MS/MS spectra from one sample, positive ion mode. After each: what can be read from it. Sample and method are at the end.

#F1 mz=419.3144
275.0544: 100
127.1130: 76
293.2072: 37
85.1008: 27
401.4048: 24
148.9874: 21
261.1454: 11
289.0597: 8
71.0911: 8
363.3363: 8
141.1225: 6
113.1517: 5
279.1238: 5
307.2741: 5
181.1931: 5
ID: Tentative composition C26H43O4+. Some main peaks are unassigned, so the spectrum may be mixed. Retention 2323 s.

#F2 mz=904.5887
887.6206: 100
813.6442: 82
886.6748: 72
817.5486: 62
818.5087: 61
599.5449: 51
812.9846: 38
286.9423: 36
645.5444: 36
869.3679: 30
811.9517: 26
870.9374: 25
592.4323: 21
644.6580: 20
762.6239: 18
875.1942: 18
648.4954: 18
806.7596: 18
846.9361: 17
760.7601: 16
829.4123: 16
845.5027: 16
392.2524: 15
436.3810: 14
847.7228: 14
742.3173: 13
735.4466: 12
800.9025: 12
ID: Tentative composition C47H87NO13P+. This scan alone may not settle the call. Some main peaks are unassigned, so the spectrum may be mixed. Retention 2325 s.

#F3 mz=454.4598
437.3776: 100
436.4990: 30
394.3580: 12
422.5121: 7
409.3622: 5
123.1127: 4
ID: Tentative composition C29H60NO2+. Some main peaks are unassigned, so the spectrum may be mixed. Retention 2333 s.

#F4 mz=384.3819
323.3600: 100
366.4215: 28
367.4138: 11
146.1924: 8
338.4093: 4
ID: Tentative composition C24H50NO2+. This scan alone may not settle the call. Some main peaks are unassigned, so the spectrum may be mixed. Retention 2337 s.

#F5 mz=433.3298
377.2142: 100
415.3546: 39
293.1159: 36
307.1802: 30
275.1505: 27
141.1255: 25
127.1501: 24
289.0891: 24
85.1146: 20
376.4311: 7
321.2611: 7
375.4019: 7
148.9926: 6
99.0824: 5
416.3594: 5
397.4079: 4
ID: Tentative composition C27H45O4+. This scan alone may not settle the call. Some main peaks are unassigned, so the spectrum may be mixed. Retention 2339 s.

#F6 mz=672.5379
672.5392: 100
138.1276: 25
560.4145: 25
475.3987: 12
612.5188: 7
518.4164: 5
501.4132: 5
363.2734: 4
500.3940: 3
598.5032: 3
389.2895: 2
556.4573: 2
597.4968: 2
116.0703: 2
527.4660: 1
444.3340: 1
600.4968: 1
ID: Precursor loses C2H4O2 to 612.5188. Formula candidates: C38H74NO8+ (score 0.88, explains 95%). Top candidate: [M+H]+ of C38H73NO8. If C38H74NO8+: assigned ions: 612.5188 C36H70NO6+, 600.4968 C38H66NO4+, 598.5032 C35H68NO6+, 560.4145 C30H58NO8+, 556.4573 C32H62NO6+, 527.4660 C32H63O5+, 501.4132 C29H57O6+, 500.3940 C28H54NO6+, 475.3987 C27H55O6+, 389.2895 C21H41O6+, 363.2734 C19H39O6+, 138.1276 C9H16N+, 116.0703 C5H10NO2+. Retention 2357 s.

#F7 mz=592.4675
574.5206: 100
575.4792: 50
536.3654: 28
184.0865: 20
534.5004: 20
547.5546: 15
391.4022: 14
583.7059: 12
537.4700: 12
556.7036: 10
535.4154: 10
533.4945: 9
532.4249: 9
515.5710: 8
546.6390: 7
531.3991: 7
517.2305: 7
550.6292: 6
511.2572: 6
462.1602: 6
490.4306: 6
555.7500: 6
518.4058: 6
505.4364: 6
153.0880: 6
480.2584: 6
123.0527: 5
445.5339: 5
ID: Composition C32H67NO6P+; not identified further. This scan alone may not settle the call. Retention 2360 s.

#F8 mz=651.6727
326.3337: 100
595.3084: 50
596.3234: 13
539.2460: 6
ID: Tentative composition C42H87N2O2+. This scan alone may not settle the call. Some main peaks are unassigned, so the spectrum may be mixed. Retention 2368 s.

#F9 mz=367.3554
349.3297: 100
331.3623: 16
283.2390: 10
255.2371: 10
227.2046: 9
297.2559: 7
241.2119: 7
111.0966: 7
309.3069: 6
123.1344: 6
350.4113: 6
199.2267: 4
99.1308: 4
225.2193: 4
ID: Tentative composition C24H47O2+. Some main peaks are unassigned, so the spectrum may be mixed. Retention 2381 s.

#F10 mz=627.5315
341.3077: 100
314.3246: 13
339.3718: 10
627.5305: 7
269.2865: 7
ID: Composition C41H71O4+; not identified further. This scan alone may not settle the call. Retention 2382 s.

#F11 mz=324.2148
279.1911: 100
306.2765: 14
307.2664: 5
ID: Tentative composition C18H30NO4+. This scan alone may not settle the call. Retention 2387 s.

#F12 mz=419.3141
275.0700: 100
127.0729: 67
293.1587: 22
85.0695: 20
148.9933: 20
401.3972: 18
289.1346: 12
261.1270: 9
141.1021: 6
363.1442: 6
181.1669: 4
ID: Composition C26H43O4+; not identified further. This scan alone may not settle the call. Some main peaks are unassigned, so the spectrum may be mixed. Retention 2392 s.

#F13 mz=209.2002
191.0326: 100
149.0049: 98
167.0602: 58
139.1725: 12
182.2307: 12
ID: Composition C13H25N2+; not identified further. This scan alone may not settle the call. Some main peaks are unassigned, so the spectrum may be mixed. Retention 2402 s.

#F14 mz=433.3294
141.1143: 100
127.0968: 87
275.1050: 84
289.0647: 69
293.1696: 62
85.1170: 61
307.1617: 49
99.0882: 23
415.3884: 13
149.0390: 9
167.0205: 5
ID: Tentative composition C27H45O4+. This scan alone may not settle the call. Some main peaks are unassigned, so the spectrum may be mixed. Retention 2405 s.

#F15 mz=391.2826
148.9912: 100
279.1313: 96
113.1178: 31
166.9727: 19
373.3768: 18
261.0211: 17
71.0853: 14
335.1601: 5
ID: Tentative composition C24H39O4+. Some main peaks are unassigned, so the spectrum may be mixed. Retention 2405 s.

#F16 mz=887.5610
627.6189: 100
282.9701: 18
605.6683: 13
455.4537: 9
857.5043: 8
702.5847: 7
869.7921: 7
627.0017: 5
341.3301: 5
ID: Tentative composition C45H85NaO13P+. This scan alone may not settle the call. Retention 2414 s.

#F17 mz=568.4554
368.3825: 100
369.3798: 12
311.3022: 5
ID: Tentative composition C33H62NO6+. This scan alone may not settle the call. Retention 2415 s.

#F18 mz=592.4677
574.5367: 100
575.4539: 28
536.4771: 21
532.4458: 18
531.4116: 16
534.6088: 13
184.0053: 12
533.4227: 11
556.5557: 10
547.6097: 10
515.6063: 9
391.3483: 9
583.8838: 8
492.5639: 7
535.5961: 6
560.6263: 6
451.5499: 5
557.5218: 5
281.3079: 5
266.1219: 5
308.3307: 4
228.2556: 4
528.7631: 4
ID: Composition C32H67NO6P+; not identified further. This scan alone may not settle the call. Retention 2418 s.

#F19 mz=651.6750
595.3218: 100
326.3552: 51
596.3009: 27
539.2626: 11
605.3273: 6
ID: Tentative composition C42H87N2O2+. This scan alone may not settle the call. Some main peaks are unassigned, so the spectrum may be mixed. Retention 2429 s.

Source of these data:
Species: Homo sapiens
Acquired on: LTQ Orbitrap Velos
Preparation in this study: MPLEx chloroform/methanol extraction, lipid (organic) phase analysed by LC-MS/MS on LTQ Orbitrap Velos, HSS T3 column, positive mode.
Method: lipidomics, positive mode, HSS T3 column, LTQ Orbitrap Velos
Extract: MPLEx chloroform phase (lipids)
Material: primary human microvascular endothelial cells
Treatment: icMERS-CoV infection
Time: 0 h
Project: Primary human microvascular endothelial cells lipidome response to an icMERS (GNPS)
Keywords: omics, lipidomics, MERS-CoV
Repository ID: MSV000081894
